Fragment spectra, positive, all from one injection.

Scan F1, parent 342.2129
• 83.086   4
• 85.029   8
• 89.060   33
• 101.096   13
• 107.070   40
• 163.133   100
[M+NH4]+ of C14H28O8; probably CCCCOCCOCCOC1OC(CO)C(O)C(O)C1O or a near isomer. Class: Organooxygen compounds. It comes off at 2.2 min.
Possible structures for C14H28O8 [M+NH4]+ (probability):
  CCCCOCCOCCOC1OC(CO)C(O)C(O)C1O, p=74%
  none of these, p=26%
Peak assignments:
  85.029 C4H5O2+
  89.060 C4H9O2+
  101.096 C6H13O+
  107.070 C4H11O3+
  163.133 C8H19O3+

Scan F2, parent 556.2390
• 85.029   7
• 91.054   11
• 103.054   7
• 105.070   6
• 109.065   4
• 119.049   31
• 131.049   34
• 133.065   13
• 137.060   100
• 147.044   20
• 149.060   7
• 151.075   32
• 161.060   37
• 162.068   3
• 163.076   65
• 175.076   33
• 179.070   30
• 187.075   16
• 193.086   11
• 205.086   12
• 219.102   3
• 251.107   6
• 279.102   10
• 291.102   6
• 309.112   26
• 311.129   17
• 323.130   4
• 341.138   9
Tentatively COc1cc(C(OC2OC(CO)C(O)C(O)C2O)C(CO)Oc2ccc(C=CCO)cc2OC)ccc1O or a related isomer (C26H34O12, [M+NH4]+). It comes off at 2.2 min.
Possible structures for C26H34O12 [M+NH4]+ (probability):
  Citrusin A, COc1cc(C=CCO)ccc1OC(CO)C(O)c1ccc(OC2OC(CO)C(O)C(O)C2O)c(OC)c1, p=30%
  COc1ccc(C(OC2OC(CO)C(O)C(O)C2O)C(CO)Oc2ccc(C=CCO)cc2OC)cc1O, p=13%
  COc1cc(C(OC2OC(CO)C(O)C(O)C2O)C(CO)Oc2ccc(C=CCO)cc2OC)ccc1O, p=11%
  COc1cc(C(O)C(CO)Oc2ccc(C=CCOC3OC(CO)C(O)C(O)C3O)cc2OC)ccc1O, p=7%
  COc1cc(C(O)C(COC2OC(CO)C(O)C(O)C2O)Oc2ccc(C=CCO)cc2OC)ccc1O, p=7%
  none of these, p=32%
Peak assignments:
  85.029 C4H5O2+
  91.054 C7H7+
  103.054 C8H7+
  105.070 C8H9+
  119.049 C8H7O+
  131.049 C9H7O+
  133.065 C9H9O+
  137.060 C8H9O2+
  147.044 C9H7O2+
  149.060 C9H9O2+
  151.075 C9H11O2+
  161.060 C10H9O2+
  163.076 C10H11O2+
  175.076 C11H11O2+
  179.070 C10H11O3+
  187.075 C12H11O2+
  193.086 C11H13O3+
  205.086 C12H13O3+
  251.107 C17H15O2+
  279.102 C18H15O3+
  291.102 C19H15O3+

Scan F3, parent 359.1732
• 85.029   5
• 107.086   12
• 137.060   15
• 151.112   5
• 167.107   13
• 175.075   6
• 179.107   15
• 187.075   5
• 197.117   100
By mass alone: 167.107 C10H15O2+, 107.086 C8H11+. Candidate ion formulas, none certain: C18H23N4O4+ 0.09. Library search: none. It comes off at 2.2 min.

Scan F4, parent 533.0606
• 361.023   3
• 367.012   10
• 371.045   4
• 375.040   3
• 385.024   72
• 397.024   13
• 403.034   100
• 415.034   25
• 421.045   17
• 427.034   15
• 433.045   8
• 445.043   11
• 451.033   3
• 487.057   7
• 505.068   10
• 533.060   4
Candidate ion formulas, none certain: C20H23O13P2+ 0.14. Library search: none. It comes off at 2.3 min.

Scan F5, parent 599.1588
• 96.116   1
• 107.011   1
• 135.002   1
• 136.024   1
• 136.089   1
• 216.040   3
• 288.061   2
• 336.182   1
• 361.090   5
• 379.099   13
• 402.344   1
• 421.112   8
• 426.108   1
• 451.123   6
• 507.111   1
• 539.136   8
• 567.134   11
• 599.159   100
C24H32NaO16+; most likely C24H32O16 as [M+Na]+. No structure assigned. It comes off at 2.3 min.
Peak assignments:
  107.011 C4H4NaO2+
  216.040 C10H9NaO4+•
  288.061 C13H13NaO6+•
  361.090 C16H18NaO8+
  379.099 C16H20NaO9+
  507.111 C21H24NaO13+ loss of C3H8O3
  539.136 C22H28NaO14+ loss of C2H4O2
  567.134 C23H28NaO15+ loss of CH4O
  599.159 C24H32NaO16+ precursor

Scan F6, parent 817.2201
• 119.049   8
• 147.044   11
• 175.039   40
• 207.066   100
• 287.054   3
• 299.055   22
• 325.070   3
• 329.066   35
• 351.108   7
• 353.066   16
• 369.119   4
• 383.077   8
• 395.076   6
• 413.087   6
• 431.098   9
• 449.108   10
Tentatively 7-O-(6-sinapoylglucosyl)isoorientin, COc1cc(C=CC(=O)OCC2OC(Oc3cc4oc(-c5ccc(O)c(O)c5)cc(=O)c4c(O)c3C3OC(CO)C(O)C(O)C3O)C(O)C(O)C2O)cc(OC)c1O or a related isomer (C38H40O20, [M+H]+). Class: Flavonoids. It comes off at 2.4 min.
Possible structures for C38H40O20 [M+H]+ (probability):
  7-O-(6-sinapoylglucosyl)isoorientin, COc1cc(C=CC(=O)OCC2OC(Oc3cc4oc(-c5ccc(O)c(O)c5)cc(=O)c4c(O)c3C3OC(CO)C(O)C(O)C3O)C(O)C(O)C2O)cc(OC)c1O, p=27%
  none of these, p=73%
Peak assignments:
  119.049 C8H7O+
  147.044 C9H7O2+
  175.039 C10H7O3+
  207.066 C11H11O4+
  299.055 C16H11O6+
  329.066 C17H13O7+
  351.108 C17H19O8+
  353.066 C19H13O7+
  383.077 C20H15O8+
  395.076 C21H15O8+
  413.087 C21H17O9+
  431.098 C21H19O10+
  449.108 C21H21O11+

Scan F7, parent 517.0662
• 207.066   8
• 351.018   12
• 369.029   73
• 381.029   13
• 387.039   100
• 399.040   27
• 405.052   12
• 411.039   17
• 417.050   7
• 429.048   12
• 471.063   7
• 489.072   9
Candidate ion formulas, none certain: C20H23O12P2+ 0.20. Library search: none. It comes off at 2.5 min.

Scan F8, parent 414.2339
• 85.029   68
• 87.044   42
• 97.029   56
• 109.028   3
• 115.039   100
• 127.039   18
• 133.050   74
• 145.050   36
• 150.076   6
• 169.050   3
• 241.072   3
Tentatively hexyl 6-O-pentopyranosylhexopyranoside, CCCCCCOC1OC(COC2OCC(O)C(O)C2O)C(O)C(O)C1O or a related isomer (C17H32O10, [M+NH4]+). Class: Fatty Acyls. It comes off at 2.5 min.
Possible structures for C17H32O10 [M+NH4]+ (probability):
  hexyl 6-O-pentopyranosylhexopyranoside, CCCCCCOC1OC(COC2OCC(O)C(O)C2O)C(O)C(O)C1O, p=57%
  1-Hexanol arabinosylglucoside, CCCCCCOC1OC(COC2OC(CO)C(O)C2O)C(O)C(O)C1O, p=3%
  none of these, p=40%
Peak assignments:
  85.029 C4H5O2+
  87.044 C4H7O2+
  97.029 C5H5O2+
  115.039 C5H7O3+
  127.039 C6H7O3+
  133.050 C5H9O4+
  145.050 C6H9O4+
  150.076 C5H12NO4+

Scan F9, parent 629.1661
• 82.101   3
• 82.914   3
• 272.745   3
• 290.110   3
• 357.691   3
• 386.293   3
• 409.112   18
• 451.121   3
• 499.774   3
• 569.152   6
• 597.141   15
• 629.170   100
Best ion formula, uncertain: C25H34NaO17+. It comes off at 2.5 min.
Peak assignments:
  290.110 C23H14+•
  451.121 C19H24NaO11+
  569.152 C25H29O15+ loss of H5NaO2
  597.141 C24H30NaO16+ loss of CH4O
  629.170 C25H34NaO17+ precursor

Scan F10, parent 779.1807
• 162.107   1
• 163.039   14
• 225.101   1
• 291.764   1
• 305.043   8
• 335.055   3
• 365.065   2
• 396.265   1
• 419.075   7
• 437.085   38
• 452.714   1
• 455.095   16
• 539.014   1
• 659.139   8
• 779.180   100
Tentatively Isovitexin 7-O-(6'''-caffeoyl)-glucopyranoside, O=C(C=Cc1ccc(O)c(O)c1)OCC1OC(Oc2cc3oc(-c4ccc(O)cc4)cc(=O)c3c(O)c2C2OC(CO)C(O)C(O)C2O)C(O)C(O)C1O or a related isomer (C36H36O18, [M+Na]+). Class: Flavonoids. It comes off at 2.5 min.
Possible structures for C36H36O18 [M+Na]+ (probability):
  Isovitexin 7-O-(6'''-caffeoyl)-glucopyranoside, O=C(C=Cc1ccc(O)c(O)c1)OCC1OC(Oc2cc3oc(-c4ccc(O)cc4)cc(=O)c3c(O)c2C2OC(CO)C(O)C(O)C2O)C(O)C(O)C1O, p=13%
  O=C(C=Cc1ccc(O)c(O)c1)OCC1OC(OC2C(c3c(O)cc4oc(-c5ccc(O)cc5)cc(=O)c4c3O)OC(CO)C(O)C2O)C(O)C(O)C1O, p=6%
  none of these, p=81%
Peak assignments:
  163.039 C9H7O3+
  305.043 C16H10NaO5+
  335.055 C19H11O6+
  437.085 C21H18NaO9+
  455.095 C21H20NaO10+
  779.180 C36H36NaO18+ precursor

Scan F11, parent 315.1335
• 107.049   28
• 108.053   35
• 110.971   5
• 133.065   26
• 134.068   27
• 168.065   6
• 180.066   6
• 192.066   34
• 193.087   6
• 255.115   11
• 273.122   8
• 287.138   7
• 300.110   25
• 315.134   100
Best ion formula, uncertain: C17H19N2O4+. It comes off at 2.5 min.
Peak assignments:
  107.049 C7H7O+
  133.065 C9H9O+
  168.065 C8H10NO3+
  180.066 C9H10NO3+
  192.066 C10H10NO3+
  287.138 C16H19N2O3+ loss of CO
  300.110 C16H16N2O4+•
  315.134 C17H19N2O4+ precursor

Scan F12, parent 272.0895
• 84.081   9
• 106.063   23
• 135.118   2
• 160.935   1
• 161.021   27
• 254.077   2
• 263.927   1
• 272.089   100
C13H15NNaO4+; most likely C13H15NO4 as [M+Na]+. No structure assigned. It comes off at 2.6 min.
Possible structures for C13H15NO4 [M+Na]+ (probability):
  1-(3-hydroxybenzoyl)piperidine-2-carboxylic acid, O=C(O)C1CCCCN1C(=O)c1cccc(O)c1, p=17%
  none of these, p=83%
Peak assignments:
  84.081 C5H10N+
  106.063 C5H9NNa+
  161.021 C7H6NaO3+
  272.089 C13H15NNaO4+ precursor

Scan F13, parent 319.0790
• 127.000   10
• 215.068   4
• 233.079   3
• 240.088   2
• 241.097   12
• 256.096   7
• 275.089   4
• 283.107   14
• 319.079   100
Ion formula C14H16NaO7+; adduct and structure open. This ion alone may not settle the call. It comes off at 2.6 min.

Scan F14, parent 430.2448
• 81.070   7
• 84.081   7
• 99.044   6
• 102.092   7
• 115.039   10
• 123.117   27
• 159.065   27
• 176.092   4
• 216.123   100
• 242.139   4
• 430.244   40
[M+H]+ of C21H35NO8, probably COC(=O)CCC(=O)OCCN1C(C)(C)CC(OC(=O)CCC(=O)OC)CC1(C)C. Class: Carboxylic acids and derivatives. It comes off at 2.6 min.
Possible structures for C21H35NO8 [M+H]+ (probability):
  COC(=O)CCC(=O)OCCN1C(C)(C)CC(OC(=O)CCC(=O)OC)CC1(C)C, p=78%
  none of these, p=22%
Peak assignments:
  81.070 C6H9+
  84.081 C5H10N+ tetrahydropyridinium (piperidine type)
  99.044 C5H7O2+
  102.092 C5H12NO+
  115.039 C5H7O3+ (piece *C(=O)CCC(=O)OC)
  123.117 C9H15+
  159.065 C7H11O4+ (piece *CCOC(=O)CCC(=O)OC)
  216.123 C10H18NO4+
  430.244 C21H36NO8+ precursor

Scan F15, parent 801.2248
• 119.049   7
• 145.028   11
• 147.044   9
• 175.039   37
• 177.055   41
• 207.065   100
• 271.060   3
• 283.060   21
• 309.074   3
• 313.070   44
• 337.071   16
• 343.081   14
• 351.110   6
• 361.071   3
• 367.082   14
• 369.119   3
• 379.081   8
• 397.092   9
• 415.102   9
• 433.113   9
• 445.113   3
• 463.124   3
Tentatively 6'''-O-Sinapoylsaponarin, COc1cc(C=CC(=O)OCC2OC(Oc3cc4oc(-c5ccc(O)cc5)cc(=O)c4c(O)c3C3OC(CO)C(O)C(O)C3O)C(O)C(O)C2O)cc(OC)c1O or a related isomer (C38H40O19, [M+H]+). Class: Flavonoids. It comes off at 2.6 min.
Possible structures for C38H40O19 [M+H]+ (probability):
  6'''-O-Sinapoylsaponarin, COc1cc(C=CC(=O)OCC2OC(Oc3cc4oc(-c5ccc(O)cc5)cc(=O)c4c(O)c3C3OC(CO)C(O)C(O)C3O)C(O)C(O)C2O)cc(OC)c1O, p=15%
  2''-O-(6-sinapoylglucosyl)isovitexin, COc1cc(C=CC(=O)OCC2OC(OC3C(c4c(O)cc5oc(-c6ccc(O)cc6)cc(=O)c5c4O)OC(CO)C(O)C3O)C(O)C(O)C2O)cc(OC)c1O, p=9%
  none of these, p=76%
Peak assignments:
  119.049 C8H7O+
  145.028 C9H5O2+
  147.044 C9H7O2+
  175.039 C10H7O3+
  177.055 C10H9O3+
  207.065 C11H11O4+
  283.060 C16H11O5+
  313.070 C17H13O6+
  337.071 C19H13O6+
  343.081 C18H15O7+
  367.082 C20H15O7+
  379.081 C21H15O7+
  397.092 C21H17O8+
  415.102 C21H19O9+
  433.113 C21H21O10+

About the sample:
Species: Cucumis melo
Acquired on: Q Exactive
Sample: treatment: Pseudomonas 1606; material: leaf 2
Data set: bacterized plants
MassIVE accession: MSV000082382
